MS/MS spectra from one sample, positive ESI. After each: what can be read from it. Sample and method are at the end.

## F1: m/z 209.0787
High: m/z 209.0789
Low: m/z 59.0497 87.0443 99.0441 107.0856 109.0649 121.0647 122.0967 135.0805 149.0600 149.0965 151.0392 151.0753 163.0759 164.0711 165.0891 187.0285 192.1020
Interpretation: C9H14NaO4+; most likely C9H14O4 as [M+Na]+. No structure assigned. This ion alone may not settle the call. Retention 0.8 min.
Peak assignments: 59.0497: C3H7O+; 87.0443: C4H7O2+; 99.0441: C5H7O2+; 107.0856: C8H11+; 109.0649: C7H9O+; 121.0647: C8H9O+ loss of CH5NaO3; 149.0600: C9H9O2+ loss of H5NaO2; 151.0753: C9H11O2+ loss of H3NaO2; 165.0891: C8H14NaO2+ loss of CO2; 209.0789: C9H14NaO4+ (precursor)

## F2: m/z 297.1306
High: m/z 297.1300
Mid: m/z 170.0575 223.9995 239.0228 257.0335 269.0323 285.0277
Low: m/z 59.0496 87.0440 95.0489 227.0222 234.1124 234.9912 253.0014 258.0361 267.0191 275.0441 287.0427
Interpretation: Tentative composition C13H22NaO6+. This ion alone may not settle the call. Retention 0.8 min.

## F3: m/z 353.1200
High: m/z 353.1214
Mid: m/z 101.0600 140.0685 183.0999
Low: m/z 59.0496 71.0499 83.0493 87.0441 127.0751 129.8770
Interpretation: C15H22NaO8+; most likely C15H22O8 as [M+Na]+. No structure assigned. This scan alone may not settle the call. Retention 0.9 min.
Peak assignments: 59.0496: C3H7O+; 71.0499: C4H7O+; 83.0493: C5H7O+; 87.0441: C4H7O2+; 101.0600: C5H9O2+; 127.0751: C7H11O2+; 183.0999: C8H16NaO3+; 353.1214: C15H22NaO8+ (precursor)

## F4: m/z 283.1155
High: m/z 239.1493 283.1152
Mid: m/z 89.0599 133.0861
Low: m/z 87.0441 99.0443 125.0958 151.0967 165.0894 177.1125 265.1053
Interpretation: Tentative composition C12H20NaO6+. Retention 0.9 min.
Peak assignments: 89.0599: C4H9O2+; 133.0861: C6H13O3+; 151.0967: C6H15O4+; 165.0894: C8H14NaO2+; 177.1125: C8H17O4+; 265.1053: C12H18NaO5+ loss of H2O; 283.1152: C12H20NaO6+ (precursor)

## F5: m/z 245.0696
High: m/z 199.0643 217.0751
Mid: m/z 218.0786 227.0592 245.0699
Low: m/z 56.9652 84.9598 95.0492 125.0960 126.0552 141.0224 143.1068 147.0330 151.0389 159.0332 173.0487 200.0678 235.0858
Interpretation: Likely metal adduct ion. Retention 0.9 min.

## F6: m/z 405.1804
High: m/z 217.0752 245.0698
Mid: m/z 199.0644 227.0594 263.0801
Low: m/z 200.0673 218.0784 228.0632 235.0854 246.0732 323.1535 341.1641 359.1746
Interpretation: Tentative formulas, best first: C16H29N4O6S+ (score 0.15, explains 95%). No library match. Retention 0.9 min.

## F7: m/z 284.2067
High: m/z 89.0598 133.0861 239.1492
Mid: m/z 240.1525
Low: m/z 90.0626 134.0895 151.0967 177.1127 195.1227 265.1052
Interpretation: [M+NH4]+ of C12H26O6; best candidate, uncertain: 3,6,9,12,15-Pentaoxaheptadecan-1-ol, CCOCCOCCOCCOCCOCCO. Class: Organooxygen compounds. Retention 0.9 min.
Candidates for C12H26O6 [M+NH4]+, with the chance of each: 3,6,9,12,15-Pentaoxaheptadecan-1-ol, CCOCCOCCOCCOCCOCCO 0.55; other 0.45
Peak assignments: 89.0598: C4H9O2+; 133.0861: C6H13O3+; 151.0967: C6H15O4+; 239.1492: C10H23O6+ loss of C2H7N

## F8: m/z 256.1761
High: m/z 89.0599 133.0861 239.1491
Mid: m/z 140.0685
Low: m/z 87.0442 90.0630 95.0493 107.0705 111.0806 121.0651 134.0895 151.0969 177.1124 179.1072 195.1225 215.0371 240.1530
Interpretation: Likely pentaethylene glycol, OCCOCCOCCOCCOCCO (C10H22O6, [M+NH4]+). Retention 0.9 min.
Candidates for C10H22O6 [M+NH4]+, with the chance of each: pentaethylene glycol, OCCOCCOCCOCCOCCO 0.89; other 0.11
Peak assignments: 89.0599: C4H9O2+ (piece *CCOCCO); 133.0861: C6H13O3+ (piece *CCOCCOCCO); 151.0969: C6H15O4+ (piece *OCCOCCOCCO); 177.1124: C8H17O4+ (piece *CCOCCOCCOCCO); 239.1491: C10H23O6+ loss of NH3

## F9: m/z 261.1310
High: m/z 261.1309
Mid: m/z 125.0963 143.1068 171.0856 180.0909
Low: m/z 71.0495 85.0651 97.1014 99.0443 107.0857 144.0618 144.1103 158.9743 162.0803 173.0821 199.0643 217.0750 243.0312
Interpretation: Ion formula C10H22NaO6+; adduct and structure open. This ion alone may not settle the call. Retention 0.9 min.

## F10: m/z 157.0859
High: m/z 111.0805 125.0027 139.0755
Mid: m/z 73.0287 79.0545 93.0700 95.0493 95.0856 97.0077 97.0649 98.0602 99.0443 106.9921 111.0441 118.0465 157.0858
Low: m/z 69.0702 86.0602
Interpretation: C8H13O3+; most likely C8H12O3 as [M+H]+. No structure assigned. Retention 0.9 min.
Candidates for C8H12O3 [M+H]+, with the chance of each: 6-(2-oxopropyl)oxan-2-one, CC(=O)CC1CCCC(=O)O1 0.13; 5-butanoyloxolan-2-one, CCCC(=O)C1CCC(=O)O1 0.08; 3-(3-oxobutyl)oxolan-2-one, CC(=O)CCC1CCOC1=O 0.04; other 0.75
Peak assignments: 69.0702: C5H9+ loss of C3H4O3; 73.0287: C3H5O2+ loss of C5H8O; 79.0545: C6H7+ loss of C2H6O3; 93.0700: C7H9+ loss of CH2O2 + H2O; 95.0493: C6H7O+ loss of C2H6O2; 95.0856: C7H11+ loss of CH2O3; 97.0649: C6H9O+ loss of C2H4O2; 99.0443: C5H7O2+ loss of C3H6O; 111.0441: C6H7O2+ loss of C2H6O; 111.0805: C7H11O+ loss of CH2O2; 139.0755: C8H11O2+ loss of H2O; 157.0858: C8H13O3+ (precursor)

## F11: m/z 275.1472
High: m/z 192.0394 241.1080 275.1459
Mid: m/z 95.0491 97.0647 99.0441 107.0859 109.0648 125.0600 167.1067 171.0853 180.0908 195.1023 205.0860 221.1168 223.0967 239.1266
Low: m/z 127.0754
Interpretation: Tentative composition C11H24NaO6+. This ion alone may not settle the call. Retention 0.9 min.

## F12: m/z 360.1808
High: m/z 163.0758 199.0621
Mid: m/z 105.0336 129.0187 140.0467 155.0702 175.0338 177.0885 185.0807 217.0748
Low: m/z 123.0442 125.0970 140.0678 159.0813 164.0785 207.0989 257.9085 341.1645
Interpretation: Tentative composition C20H26NO5+. Retention 0.9 min.
Candidates for C20H22O5 [M+NH4]+, with the chance of each: Di(propylene glycol) dibenzoate, CC(COCC(C)OC(=O)c1ccccc1)OC(=O)c1ccccc1 0.18; 2-(2-benzoyloxypropoxy)propyl benzoate, CC(COC(=O)c1ccccc1)OCC(C)OC(=O)c1ccccc1 0.03; other 0.79
Peak assignments: 105.0336: C7H5O+; 123.0442: C7H7O2+; 129.0187: C5H5O4+; 140.0467: C7H8O3+•; 155.0702: C8H11O3+; 159.0813: C11H11O+; 163.0758: C10H11O2+; 185.0807: C9H13O4+; 199.0621: C12H9NO2+•; 217.0748: C12H11NO3+•

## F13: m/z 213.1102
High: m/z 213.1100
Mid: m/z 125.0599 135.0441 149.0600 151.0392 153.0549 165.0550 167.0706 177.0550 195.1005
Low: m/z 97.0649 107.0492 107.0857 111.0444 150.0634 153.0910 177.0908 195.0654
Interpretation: Tentative composition C9H18NaO4+. This spectrum alone may not be enough to confirm it. Retention 0.9 min.

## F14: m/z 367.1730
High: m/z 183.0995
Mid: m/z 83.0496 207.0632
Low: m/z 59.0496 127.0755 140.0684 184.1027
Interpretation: Formula: undetermined. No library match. Retention 0.9 min.

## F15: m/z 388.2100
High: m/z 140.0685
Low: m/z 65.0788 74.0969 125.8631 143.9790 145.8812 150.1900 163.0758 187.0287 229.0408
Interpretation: Tentative composition C22H30NO5+. This scan alone may not settle the call. Much of the strong signal is not assigned to this ion. Retention 1.0 min.

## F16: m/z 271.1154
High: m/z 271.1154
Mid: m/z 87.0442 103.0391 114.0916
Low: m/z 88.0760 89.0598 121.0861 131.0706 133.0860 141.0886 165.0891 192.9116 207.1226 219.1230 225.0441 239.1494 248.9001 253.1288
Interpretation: C11H20NaO6+; most likely C11H20O6 as [M+Na]+. No structure assigned. This scan alone may not settle the call. Retention 1.0 min.
Peak assignments: 87.0442: C4H7O2+; 89.0598: C4H9O2+; 103.0391: C4H7O3+; 131.0706: C6H11O3+; 133.0860: C6H13O3+; 141.0886: C6H14NaO2+; 165.0891: C8H14NaO2+; 207.1226: C9H19O5+ loss of C2HNaO; 219.1230: C10H19O5+ loss of CHNaO; 271.1154: C11H20NaO6+ (precursor)

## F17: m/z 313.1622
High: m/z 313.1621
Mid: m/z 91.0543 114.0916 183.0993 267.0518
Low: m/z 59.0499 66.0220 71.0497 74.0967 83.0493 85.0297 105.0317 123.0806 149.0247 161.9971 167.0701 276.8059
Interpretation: Ion formula C14H26NaO6+; adduct and structure open. This scan alone may not settle the call. Retention 1.0 min.

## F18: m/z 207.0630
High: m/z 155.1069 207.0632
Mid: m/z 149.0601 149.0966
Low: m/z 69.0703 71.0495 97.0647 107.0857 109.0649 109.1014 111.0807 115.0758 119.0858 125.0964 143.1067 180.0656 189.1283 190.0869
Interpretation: Tentative composition C9H12NaO4+. Retention 1.0 min.

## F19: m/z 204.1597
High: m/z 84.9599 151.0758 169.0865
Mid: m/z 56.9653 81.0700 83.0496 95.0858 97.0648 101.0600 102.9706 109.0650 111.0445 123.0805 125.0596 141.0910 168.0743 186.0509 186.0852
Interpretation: C10H22NO3+; most likely C10H18O3 as [M+NH4]+. No structure assigned. Much of the strong signal is not assigned to this ion. Retention 1.0 min.

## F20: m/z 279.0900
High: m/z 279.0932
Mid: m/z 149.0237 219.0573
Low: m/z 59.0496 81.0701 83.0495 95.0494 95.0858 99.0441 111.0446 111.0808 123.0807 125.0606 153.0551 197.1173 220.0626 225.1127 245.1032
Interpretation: Mass differences fit H2S to 245.1032. Fragments with one fitting formula: 125.0606 C7H9O2+, 95.0858 C7H11+, 81.0701 C6H9+, 59.0496 C3H7O+. Formula: undetermined. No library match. Retention 1.0 min.

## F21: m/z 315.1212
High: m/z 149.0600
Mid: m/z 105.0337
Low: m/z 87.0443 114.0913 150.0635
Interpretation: Likely Diethylene glycol dibenzoate, O=C(OCCOCCOC(=O)c1ccccc1)c1ccccc1 (C18H18O5, [M+H]+). Retention 1.0 min.
Candidates for C18H18O5 [M+H]+, with the chance of each: Diethylene glycol dibenzoate, O=C(OCCOCCOC(=O)c1ccccc1)c1ccccc1 0.84; other 0.16
Peak assignments: 105.0337: C7H5O+ benzoyl; 149.0600: C9H9O2+ (piece *CCOC(=O)c1ccccc1)

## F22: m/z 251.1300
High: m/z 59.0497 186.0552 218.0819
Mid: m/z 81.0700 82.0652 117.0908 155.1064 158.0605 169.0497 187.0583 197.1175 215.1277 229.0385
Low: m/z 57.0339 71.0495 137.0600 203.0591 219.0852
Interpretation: Fragments with one fitting formula: 82.0652 C5H8N+, 81.0700 C6H9+, 59.0497 C3H7O+, 57.0339 C3H5O+. Formula: undetermined. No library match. Retention 1.0 min.

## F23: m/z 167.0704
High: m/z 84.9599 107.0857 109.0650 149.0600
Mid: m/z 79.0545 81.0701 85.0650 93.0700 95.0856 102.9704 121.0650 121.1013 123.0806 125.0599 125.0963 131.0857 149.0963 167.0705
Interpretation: C9H11O3+; most likely C9H10O3 as [M+H]+. No structure assigned. Retention 1.0 min.
Candidates for C9H10O3 [M+H]+, with the chance of each: 3-phenyllactic acid, O=C(O)C(O)Cc1ccccc1 0.06; 3-[5-(hydroxymethyl)furan-2-yl]-2-methylprop-2-enal, CC(C=O)=Cc1ccc(CO)o1 0.04; other 0.90
Peak assignments: 79.0545: C6H7+ loss of C3H4O3; 81.0701: C6H9+ loss of C3H2O3; 85.0650: C5H9O+ loss of C4H2O2; 93.0700: C7H9+ loss of C2H2O3; 95.0856: C7H11+ loss of C2O3; 109.0650: C7H9O+ loss of C2H2O2; 121.0650: C8H9O+ loss of CH2O2; 125.0599: C7H9O2+ loss of C2H2O; 149.0600: C9H9O2+ loss of H2O; 167.0705: C9H11O3+ (precursor)

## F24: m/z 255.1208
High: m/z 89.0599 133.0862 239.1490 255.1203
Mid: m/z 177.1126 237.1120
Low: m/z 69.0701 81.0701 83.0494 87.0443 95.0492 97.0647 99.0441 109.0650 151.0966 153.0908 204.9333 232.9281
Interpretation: C11H20NaO5+; most likely C11H20O5 as [M+Na]+. No structure assigned. This scan alone may not settle the call. Retention 1.0 min.
Peak assignments: 83.0494: C5H7O+; 87.0443: C4H7O2+; 89.0599: C4H9O2+; 95.0492: C6H7O+; 109.0650: C7H9O+; 133.0862: C6H13O3+; 151.0966: C6H15O4+; 177.1126: C8H17O4+ loss of C3H3NaO; 255.1203: C11H20NaO5+ (precursor)

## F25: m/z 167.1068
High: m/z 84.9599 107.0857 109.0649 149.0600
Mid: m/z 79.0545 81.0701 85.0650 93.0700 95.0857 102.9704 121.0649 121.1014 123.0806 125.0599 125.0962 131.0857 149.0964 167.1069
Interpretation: Ion formula C10H15O2+; adduct and structure open. Retention 1.0 min.
Peak assignments: 79.0545: C6H7+ loss of C4H8O2; 81.0701: C6H9+ loss of C4H6O2; 85.0650: C5H9O+ loss of C5H6O; 93.0700: C7H9+ loss of C3H6O2; 95.0857: C7H11+ loss of C3H4O2; 107.0857: C8H11+ loss of C2H4O2; 109.0649: C7H9O+ loss of C3H6O; 121.0649: C8H9O+ loss of C2H6O; 125.0599: C7H9O2+ loss of C3H6; 131.0857: C10H11+ loss of 2 H2O; 149.0964: C10H13O+ loss of H2O; 167.1069: C10H15O2+ (precursor)

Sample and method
Organism or sample type: Homo sapiens
MS platform: Q Exactive
Material: arm skin swab
Extract: ethanol-water (9:1)
Time: day 2
Method: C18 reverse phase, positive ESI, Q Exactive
